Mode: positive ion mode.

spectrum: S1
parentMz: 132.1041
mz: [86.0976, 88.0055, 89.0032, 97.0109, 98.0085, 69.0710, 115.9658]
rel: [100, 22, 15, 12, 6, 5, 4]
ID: Precursor loses CH2O2 to 86.0976. Low-mass fragments fit 86.0976 C5H12N+, 69.0710 C5H9+. Commonly read as 86.0976 (leucine or isoleucine immonium), though other structures fit. Observed at 350 s.

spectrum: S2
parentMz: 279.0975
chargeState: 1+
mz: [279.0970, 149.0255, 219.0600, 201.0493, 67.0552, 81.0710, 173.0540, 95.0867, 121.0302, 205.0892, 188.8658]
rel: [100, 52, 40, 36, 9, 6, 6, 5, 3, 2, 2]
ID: Ion formula probably C13H15N2O5+. This spectrum alone may not be enough to confirm it. Observed at 349 s.
Peaks:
- 279.0970 precursor
- 201.0493 C7H9N2O5+
- 95.0867 C7H11+
- 81.0710 C6H9+
- 67.0552 C5H7+

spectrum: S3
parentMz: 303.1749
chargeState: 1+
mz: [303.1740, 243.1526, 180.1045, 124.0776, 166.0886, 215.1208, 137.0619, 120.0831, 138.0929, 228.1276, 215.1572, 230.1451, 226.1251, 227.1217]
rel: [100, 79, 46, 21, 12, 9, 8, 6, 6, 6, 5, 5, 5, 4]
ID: Precursor loses C2H4O2 to 243.1526. Candidate ion formulas, none certain: C14H27N2O3S+ (score 0.12, explains 71%). Observed at 349 s.

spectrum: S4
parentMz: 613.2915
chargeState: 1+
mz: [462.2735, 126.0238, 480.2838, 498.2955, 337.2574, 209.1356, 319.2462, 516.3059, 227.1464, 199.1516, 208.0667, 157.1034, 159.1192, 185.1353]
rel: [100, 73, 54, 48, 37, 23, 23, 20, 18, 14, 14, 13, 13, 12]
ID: No confident match or formula. Observed at 349 s.

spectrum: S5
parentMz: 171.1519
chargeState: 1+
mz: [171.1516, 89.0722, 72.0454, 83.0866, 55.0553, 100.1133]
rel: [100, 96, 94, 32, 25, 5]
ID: Low-mass fragments fit 89.0722 C3H9N2O+, 83.0866 C6H11+, 72.0454 C3H6NO+, 55.0553 C4H7+. Observed at 347 s.

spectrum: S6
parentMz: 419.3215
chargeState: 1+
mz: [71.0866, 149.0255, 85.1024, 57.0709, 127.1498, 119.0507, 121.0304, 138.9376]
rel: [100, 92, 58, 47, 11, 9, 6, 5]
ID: Low-mass fragments fit 85.1024 C6H13+, 71.0866 C5H11+, 57.0709 C4H9+. Observed at 348 s.

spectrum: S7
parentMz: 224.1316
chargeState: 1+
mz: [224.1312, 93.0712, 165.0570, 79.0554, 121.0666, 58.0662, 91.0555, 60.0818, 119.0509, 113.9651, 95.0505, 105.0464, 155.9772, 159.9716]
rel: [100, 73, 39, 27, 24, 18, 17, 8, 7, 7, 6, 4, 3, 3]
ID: Precursor loses C3H9N to 165.0570. Low-mass fragments fit 60.0818 C3H10N+, 58.0662 C3H8N+. Observed at 346 s.

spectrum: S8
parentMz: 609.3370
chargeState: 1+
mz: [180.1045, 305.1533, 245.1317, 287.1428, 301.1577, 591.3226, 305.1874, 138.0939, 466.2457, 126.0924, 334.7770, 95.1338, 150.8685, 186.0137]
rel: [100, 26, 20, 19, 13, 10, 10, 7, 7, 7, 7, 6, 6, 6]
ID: Low-mass fragments fit 126.0924 C7H12NO+. Candidate ion formulas, none certain: C35H49N2O5S+ (score 0.18, explains 75%). Observed at 348 s.

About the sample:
Source: Mus musculus
Instrument: Q Exactive
Data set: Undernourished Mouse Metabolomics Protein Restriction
